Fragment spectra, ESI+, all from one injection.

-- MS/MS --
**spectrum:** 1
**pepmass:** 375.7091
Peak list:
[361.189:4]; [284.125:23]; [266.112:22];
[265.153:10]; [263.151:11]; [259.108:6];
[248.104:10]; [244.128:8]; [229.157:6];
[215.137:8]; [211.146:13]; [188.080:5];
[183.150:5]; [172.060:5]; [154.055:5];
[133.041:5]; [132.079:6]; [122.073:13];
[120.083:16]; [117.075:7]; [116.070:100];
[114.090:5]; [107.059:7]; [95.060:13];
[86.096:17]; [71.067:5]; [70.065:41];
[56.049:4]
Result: Low-mass fragments fit 116.070 C5H10NO2+, 95.060 C5H7N2+, 86.096 C5H12N+, 70.065 C4H8N+. Formula: undetermined. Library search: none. It comes off at 2.4 min.

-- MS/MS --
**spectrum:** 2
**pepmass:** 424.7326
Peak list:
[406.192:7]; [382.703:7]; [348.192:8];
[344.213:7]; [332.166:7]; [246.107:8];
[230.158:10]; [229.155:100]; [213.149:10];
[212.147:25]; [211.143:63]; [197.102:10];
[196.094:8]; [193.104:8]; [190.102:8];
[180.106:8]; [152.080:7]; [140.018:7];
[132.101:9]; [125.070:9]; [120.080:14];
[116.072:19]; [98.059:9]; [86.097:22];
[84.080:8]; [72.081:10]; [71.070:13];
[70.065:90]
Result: Low-mass fragments fit 120.080 C8H10N+, 86.097 C5H12N+, 84.080 C5H10N+, 72.081 C4H10N+, 70.065 C4H8N+. Formula: undetermined. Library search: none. It comes off at 2.4 min.

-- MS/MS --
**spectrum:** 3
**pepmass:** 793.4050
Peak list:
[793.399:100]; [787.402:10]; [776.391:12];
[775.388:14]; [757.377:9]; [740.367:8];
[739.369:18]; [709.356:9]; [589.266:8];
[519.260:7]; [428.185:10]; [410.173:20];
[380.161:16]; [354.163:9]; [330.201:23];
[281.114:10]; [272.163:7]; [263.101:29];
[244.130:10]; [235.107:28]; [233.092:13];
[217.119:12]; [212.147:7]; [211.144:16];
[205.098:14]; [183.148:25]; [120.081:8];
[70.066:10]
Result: Losses from the precursor: H2O to 775.388, 2 H2O to 757.377. Low-mass fragments fit 120.081 C8H10N+, 70.066 C4H8N+. Formula: undetermined. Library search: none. It comes off at 2.5 min.

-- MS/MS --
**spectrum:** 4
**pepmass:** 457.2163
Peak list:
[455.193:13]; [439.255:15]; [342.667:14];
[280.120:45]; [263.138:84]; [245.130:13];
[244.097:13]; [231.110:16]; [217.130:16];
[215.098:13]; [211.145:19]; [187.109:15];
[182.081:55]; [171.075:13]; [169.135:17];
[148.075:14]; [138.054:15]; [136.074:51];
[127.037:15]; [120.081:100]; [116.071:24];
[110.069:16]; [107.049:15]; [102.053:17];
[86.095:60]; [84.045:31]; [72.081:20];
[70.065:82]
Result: Low-mass fragments fit 120.081 C8H10N+, 116.071 C5H10NO2+, 84.045 C4H6NO+, 72.081 C4H10N+, 70.065 C4H8N+. Ranked ion formulas (unconfirmed): C28H29N2O4+ (75% of fragment height). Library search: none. It comes off at 2.5 min.

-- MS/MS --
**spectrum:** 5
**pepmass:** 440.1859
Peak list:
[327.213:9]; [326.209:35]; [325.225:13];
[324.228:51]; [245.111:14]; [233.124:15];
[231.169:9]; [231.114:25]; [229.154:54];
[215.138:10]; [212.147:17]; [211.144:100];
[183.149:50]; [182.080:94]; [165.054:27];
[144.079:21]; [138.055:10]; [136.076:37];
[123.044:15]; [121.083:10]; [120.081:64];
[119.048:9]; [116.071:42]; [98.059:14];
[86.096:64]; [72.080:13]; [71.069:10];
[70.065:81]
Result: Assigned ions: 211.144 C11H19N2O2+, 182.080 C9H12NO3+, 70.065 C4H8N+. Ion formula probably C23H26N3O6+. Confidence 0.57. It comes off at 2.5 min.

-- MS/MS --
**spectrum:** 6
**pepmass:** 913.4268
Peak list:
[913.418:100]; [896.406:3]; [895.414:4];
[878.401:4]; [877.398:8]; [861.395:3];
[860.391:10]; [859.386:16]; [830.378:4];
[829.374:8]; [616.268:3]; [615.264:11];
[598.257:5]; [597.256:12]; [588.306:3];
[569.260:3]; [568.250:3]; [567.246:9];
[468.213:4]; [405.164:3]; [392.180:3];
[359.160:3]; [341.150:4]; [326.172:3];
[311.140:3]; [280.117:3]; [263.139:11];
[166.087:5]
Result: Losses from the precursor: 2 H2O to 877.398, 3 H2O to 859.386. Formula: undetermined. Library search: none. It comes off at 2.5 min.

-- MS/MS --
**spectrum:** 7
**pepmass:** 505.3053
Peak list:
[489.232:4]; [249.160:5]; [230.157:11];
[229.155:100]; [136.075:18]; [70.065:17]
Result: Tentatively CCC(C)C(NC(=O)C1CCCN1C(=O)C(NC(=O)C(N)Cc1ccc(O)cc1)C(C)CC)C(=O)O or a related isomer (C26H40N4O6, [M+H]+). Confidence 0.53. It comes off at 2.5 min.

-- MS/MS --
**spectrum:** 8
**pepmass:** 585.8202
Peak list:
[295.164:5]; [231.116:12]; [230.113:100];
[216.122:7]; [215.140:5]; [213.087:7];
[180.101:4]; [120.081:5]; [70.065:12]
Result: Low-mass fragments fit 120.081 C8H10N+, 70.065 C4H8N+. Formula: undetermined. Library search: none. It comes off at 2.6 min.

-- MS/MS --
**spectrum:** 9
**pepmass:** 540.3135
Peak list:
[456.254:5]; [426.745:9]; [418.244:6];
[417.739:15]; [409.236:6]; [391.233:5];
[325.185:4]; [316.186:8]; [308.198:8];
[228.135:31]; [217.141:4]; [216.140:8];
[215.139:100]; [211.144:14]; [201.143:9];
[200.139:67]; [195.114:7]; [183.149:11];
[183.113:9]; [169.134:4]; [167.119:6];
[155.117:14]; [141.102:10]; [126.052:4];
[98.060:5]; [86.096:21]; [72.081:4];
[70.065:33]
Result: Low-mass fragments fit 167.119 C9H15N2O+, 86.096 C5H12N+, 70.065 C4H8N+. Formula: undetermined. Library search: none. It comes off at 2.6 min.

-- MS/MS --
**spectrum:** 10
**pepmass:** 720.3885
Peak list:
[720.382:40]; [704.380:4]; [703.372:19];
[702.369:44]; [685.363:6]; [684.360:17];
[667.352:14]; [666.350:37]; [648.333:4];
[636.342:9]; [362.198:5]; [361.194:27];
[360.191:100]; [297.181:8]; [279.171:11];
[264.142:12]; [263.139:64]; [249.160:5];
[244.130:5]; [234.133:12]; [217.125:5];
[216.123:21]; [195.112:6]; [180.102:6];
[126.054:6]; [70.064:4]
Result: Losses from the precursor: H2O to 702.369, 2 H2O to 684.360, 3 H2O to 666.350. Formula: undetermined. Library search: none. It comes off at 2.6 min.

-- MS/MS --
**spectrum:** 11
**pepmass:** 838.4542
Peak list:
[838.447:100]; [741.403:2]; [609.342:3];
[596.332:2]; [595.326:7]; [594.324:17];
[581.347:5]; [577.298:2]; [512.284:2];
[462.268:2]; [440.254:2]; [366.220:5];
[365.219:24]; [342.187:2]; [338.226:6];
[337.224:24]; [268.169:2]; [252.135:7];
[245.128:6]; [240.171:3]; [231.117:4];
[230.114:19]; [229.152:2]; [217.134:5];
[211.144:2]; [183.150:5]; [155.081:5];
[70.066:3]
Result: Fragment formulas: 245.128 C14H17N2O2+, 240.171 C12H22N3O2+, 217.134 C13H17N2O+, 183.150 C10H19N2O+, 155.081 C7H11N2O2+, 70.066 C4H8N+. Tentatively CCC(C)C(NC(=O)C1CCCN1C(=O)CNC(=O)C1CCCN1C(=O)C(Cc1ccccc1)NC(=O)C1CCCN1)C(=O)N1CCCC1C(=O)NC(CC(N)=O)C(=O)O or a related isomer (C41H59N9O10, [M+H]+). Likely class: Peptidomimetics. Confidence 0.51. It comes off at 2.7 min.
Ranked candidates for C41H59N9O10 [M+H]+: CCC(C)C(NC(=O)C1CCCN1C(=O)CNC(=O)C1CCCN1C(=O)C(Cc1ccccc1)NC(=O)C1CCCN1)C(=O)N1CCCC1C(=O)NC(CC(N)=O)C(=O)O (51%); CC(C)CC(NC(=O)C1CCCN1C(=O)CNC(=O)C1CCCN1C(=O)C(Cc1ccccc1)NC(=O)C1CCCN1)C(=O)N1CCCC1C(=O)NC(CC(N)=O)C(=O)O (in silico) (5%); other (44%)

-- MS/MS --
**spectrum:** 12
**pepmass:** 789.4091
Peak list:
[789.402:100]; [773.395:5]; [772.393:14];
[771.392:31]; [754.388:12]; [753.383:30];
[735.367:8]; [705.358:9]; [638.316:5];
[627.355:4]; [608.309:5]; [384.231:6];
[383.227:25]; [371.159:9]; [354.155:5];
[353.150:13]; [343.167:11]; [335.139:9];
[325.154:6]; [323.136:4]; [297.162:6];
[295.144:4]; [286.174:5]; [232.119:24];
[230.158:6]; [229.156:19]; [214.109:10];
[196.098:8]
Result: Losses from the precursor: H2O to 771.392, 2 H2O to 753.383, 3 H2O to 735.367. Main product ions: 771.392 C38H55N6O11+, 753.383 C38H53N6O10+, 229.156 C11H21N2O3+. Ion C38H57N6O12+, likely [M+H]+ of C38H56N6O12; structure open. Confidence 0.75. It comes off at 2.7 min.

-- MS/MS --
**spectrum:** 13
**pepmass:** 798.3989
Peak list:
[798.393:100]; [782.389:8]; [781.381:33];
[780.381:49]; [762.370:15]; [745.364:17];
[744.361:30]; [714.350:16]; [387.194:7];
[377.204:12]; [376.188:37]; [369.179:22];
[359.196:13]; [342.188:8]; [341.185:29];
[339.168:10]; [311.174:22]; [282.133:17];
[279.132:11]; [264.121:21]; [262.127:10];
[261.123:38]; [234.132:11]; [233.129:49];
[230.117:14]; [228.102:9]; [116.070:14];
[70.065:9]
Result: Losses from the precursor: H2O to 780.381, 2 H2O to 762.370, 3 H2O to 744.361. Low-mass fragments fit 116.070 C5H10NO2+, 70.065 C4H8N+. Formula: undetermined. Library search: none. It comes off at 2.7 min.

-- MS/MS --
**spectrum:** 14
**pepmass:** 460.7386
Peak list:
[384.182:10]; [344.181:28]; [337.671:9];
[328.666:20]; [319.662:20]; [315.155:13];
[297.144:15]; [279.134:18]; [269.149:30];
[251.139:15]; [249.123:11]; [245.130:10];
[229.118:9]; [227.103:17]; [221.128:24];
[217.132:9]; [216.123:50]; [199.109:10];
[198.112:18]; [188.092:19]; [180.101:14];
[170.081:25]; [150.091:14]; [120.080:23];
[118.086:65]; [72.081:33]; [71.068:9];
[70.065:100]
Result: Low-mass fragments fit 120.080 C8H10N+, 118.086 C5H12NO2+, 72.081 C4H10N+, 70.065 C4H8N+. Formula: undetermined. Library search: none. It comes off at 2.7 min.

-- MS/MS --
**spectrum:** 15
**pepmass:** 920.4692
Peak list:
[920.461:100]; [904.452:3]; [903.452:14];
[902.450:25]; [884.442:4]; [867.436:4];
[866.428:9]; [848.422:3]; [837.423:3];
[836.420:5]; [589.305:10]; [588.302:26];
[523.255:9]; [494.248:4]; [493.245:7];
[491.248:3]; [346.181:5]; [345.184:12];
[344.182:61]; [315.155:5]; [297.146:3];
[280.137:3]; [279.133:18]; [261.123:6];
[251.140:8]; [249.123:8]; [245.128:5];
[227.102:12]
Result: Losses from the precursor: H2O to 902.450, 3 H2O to 866.428. Formula: undetermined. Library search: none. It comes off at 2.7 min.

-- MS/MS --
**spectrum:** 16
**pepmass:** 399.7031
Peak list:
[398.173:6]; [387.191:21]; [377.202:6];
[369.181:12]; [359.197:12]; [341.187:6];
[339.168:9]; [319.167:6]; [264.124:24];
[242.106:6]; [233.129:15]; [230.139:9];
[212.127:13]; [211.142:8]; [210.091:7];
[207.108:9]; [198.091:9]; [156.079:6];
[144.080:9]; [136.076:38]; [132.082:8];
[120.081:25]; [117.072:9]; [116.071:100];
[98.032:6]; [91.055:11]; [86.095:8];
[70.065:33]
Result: Low-mass fragments fit 136.076 C8H10NO+, 120.081 C8H10N+, 116.071 C5H10NO2+, 91.055 C7H7+, 70.065 C4H8N+. Formula: undetermined. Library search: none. It comes off at 2.7 min.

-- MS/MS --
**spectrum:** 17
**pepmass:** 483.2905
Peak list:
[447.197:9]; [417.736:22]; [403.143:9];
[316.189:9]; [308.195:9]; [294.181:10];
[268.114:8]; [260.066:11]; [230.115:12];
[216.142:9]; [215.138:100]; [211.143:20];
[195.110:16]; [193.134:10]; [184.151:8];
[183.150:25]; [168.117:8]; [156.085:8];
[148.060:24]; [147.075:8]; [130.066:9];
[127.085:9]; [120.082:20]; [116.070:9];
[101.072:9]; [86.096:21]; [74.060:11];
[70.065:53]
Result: Low-mass fragments fit 130.066 C9H8N+, 116.070 C5H10NO2+, 86.096 C5H12N+, 74.060 C3H8NO+, 70.065 C4H8N+. Formula: undetermined. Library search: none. It comes off at 2.8 min.

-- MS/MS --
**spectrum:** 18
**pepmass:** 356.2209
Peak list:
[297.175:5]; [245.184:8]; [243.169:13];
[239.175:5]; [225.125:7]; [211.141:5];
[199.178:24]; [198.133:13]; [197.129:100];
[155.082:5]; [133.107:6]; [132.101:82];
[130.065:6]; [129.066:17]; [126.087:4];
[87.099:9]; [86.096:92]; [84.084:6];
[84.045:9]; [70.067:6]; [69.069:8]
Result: Fragment formulas: 197.129 C10H17N2O2+, 86.096 C5H12N+. Ion C17H30N3O5+, likely [M+H]+ of C17H29N3O5; structure open. Confidence 0.82. It comes off at 2.8 min.

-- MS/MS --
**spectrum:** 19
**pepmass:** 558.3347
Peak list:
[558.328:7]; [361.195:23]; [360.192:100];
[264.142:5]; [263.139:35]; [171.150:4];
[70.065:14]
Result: [M+H]+ of C29H43N5O6; probably CC(C)C(N)C(=O)NC(C(=O)N1CCCC1C(=O)N1CCCC1C(=O)NC(Cc1ccccc1)C(=O)O)C(C)C or a near isomer. Likely class: Polypeptides. Confidence 0.79. It comes off at 2.8 min.
Ranked candidates for C29H43N5O6 [M+H]+: CC(C)C(N)C(=O)NC(C(=O)N1CCCC1C(=O)N1CCCC1C(=O)NC(Cc1ccccc1)C(=O)O)C(C)C (79%); other (21%)

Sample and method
Acquired on: Xevo G2 Q-Tof
Run type: medium control
Dataset: Stachybotrys at
